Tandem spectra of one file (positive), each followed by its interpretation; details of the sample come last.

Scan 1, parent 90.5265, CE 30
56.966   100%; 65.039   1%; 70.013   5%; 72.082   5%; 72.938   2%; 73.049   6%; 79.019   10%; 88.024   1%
Not annotated. RT 956 s.

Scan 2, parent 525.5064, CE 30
55.055   38% = C4H7+; 57.071   85% = C4H9+; 67.055   19% = C5H7+; 69.071   100% = C5H9+; 71.086   70% = C5H11+; 81.070   40% = C6H9+; 83.086   61% = C6H11+; 85.102   35% = C6H13+; 95.086   44% = C7H11+; 97.102   46% = C7H13+; 101.042   18% = C5H9S+; 109.102   25% = C8H13+; 111.117   19% = C8H15+; 525.509   57% = C34H69OS+ precursor
Tentative composition C34H69OS+. RT 929 s.

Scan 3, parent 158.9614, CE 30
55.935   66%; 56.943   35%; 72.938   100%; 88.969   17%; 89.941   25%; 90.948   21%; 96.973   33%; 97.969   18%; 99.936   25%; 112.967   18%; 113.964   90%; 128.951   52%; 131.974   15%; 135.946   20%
Reads as inorganic or metal-containing ion. RT 1004 s.

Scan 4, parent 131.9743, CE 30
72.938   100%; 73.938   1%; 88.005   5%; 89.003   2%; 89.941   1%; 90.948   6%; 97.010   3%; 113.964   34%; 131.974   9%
Reads as inorganic or metal-containing ion. RT 948 s.

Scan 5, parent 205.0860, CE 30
53.976   1%; 55.055   2%; 57.071   13% = C4H9+; 84.960   3%; 107.087   2%; 121.029   13% = C7H5O2+; 126.992   2%; 149.024   100% = C8H5O3+; 162.930   2%; 164.980   2%; 165.039   2%
Likely Monobutyl phthalate, CCCCOC(=O)c1ccccc1C(=O)O or a close isomer (C12H14O4, [M+H-H2O]+). Likely class: Benzene and substituted derivatives. RT 1003 s.
Ranked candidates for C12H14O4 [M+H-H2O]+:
  Monobutyl phthalate, CCCCOC(=O)c1ccccc1C(=O)O (41%)
  not listed (59%)

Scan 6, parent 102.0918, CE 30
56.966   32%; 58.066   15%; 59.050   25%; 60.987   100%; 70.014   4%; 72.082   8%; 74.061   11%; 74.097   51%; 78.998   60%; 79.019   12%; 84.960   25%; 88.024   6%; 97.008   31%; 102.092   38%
Tentative composition C5H12NO+. This spectrum alone may not be enough to confirm it. The spectrum may be mixed. RT 1000 s.

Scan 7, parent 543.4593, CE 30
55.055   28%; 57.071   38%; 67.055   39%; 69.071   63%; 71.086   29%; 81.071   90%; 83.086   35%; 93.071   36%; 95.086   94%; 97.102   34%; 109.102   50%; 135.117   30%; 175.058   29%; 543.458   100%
Small ions: 135.117 C10H15+, 109.102 C8H13+, 97.102 C7H13+, 95.086 C7H11+, 93.071 C7H9+, 83.086 C6H11+, 81.071 C6H9+, 71.086 C5H11+, 69.071 C5H9+, 67.055 C5H7+, 57.071 C4H9+, 55.055 C4H7+. RT 923 s.

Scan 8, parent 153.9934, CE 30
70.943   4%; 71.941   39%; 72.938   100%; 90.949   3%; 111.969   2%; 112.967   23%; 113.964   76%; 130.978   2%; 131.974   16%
Reads as inorganic or metal-containing ion. RT 943 s.

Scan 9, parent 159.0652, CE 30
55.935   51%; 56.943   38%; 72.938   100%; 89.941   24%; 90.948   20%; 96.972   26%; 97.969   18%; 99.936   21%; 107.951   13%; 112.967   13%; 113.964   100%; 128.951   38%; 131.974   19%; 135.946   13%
Ion C7H11O4+, likely [M+H]+ of C7H10O4; structure open. Much of the strong signal is not assigned to this ion. The spectrum may be mixed. RT 1003 s.

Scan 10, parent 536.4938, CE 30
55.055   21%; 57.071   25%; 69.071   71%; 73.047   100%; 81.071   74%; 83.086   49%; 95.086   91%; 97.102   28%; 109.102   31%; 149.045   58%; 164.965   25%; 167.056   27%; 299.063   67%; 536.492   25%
Small ions: 109.102 C8H13+, 97.102 C7H13+, 95.086 C7H11+, 83.086 C6H11+, 81.071 C6H9+, 69.071 C5H9+, 57.071 C4H9+, 55.055 C4H7+. RT 930 s.

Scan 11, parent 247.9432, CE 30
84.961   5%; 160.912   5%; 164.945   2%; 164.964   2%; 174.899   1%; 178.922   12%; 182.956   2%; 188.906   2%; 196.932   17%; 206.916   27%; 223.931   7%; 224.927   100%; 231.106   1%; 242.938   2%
Reads as inorganic or metal-containing ion. RT 942 s.

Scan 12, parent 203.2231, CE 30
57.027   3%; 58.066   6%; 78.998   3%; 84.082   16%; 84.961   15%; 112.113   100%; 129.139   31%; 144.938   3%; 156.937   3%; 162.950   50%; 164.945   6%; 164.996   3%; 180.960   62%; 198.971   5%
Ion C10H27N4+, likely [M+H]+ of C10H26N4; structure open. Much of the strong signal is not assigned to this ion. The spectrum may be mixed. RT 939 s.

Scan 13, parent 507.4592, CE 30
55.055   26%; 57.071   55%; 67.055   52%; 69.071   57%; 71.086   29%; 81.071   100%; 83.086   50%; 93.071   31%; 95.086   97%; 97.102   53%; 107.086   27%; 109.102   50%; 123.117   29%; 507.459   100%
Formula candidates: C33H63OS+ (score 0.27, explains 90%). Small ions: 123.117 C9H15+, 109.102 C8H13+, 107.086 C8H11+, 97.102 C7H13+, 95.086 C7H11+, 93.071 C7H9+, 83.086 C6H11+, 81.071 C6H9+, 71.086 C5H11+, 69.071 C5H9+, 67.055 C5H7+, 57.071 C4H9+. RT 929 s.

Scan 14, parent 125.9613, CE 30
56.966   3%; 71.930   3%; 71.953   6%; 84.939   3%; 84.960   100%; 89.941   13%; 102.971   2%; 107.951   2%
Reads as inorganic or metal-containing ion. The spectrum may be mixed. RT 987 s.

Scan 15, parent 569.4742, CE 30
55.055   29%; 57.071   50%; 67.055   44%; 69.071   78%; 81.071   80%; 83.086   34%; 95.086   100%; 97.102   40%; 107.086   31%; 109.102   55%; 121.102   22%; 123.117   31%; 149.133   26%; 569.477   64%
Small ions: 149.133 C11H17+, 123.117 C9H15+, 121.102 C9H13+, 109.102 C8H13+, 107.086 C8H11+, 97.102 C7H13+, 95.086 C7H11+, 83.086 C6H11+, 81.071 C6H9+, 69.071 C5H9+, 67.055 C5H7+, 57.071 C4H9+, 55.055 C4H7+. RT 927 s.

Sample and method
Organism: Homo sapiens
Mass spectrometer: Thermo Q Exactive Orbitrap
Material: cultured cells
Method: positive mode, reversed phase
Time: 24 h
Strain: T24 bladder cancer cell line
Sample: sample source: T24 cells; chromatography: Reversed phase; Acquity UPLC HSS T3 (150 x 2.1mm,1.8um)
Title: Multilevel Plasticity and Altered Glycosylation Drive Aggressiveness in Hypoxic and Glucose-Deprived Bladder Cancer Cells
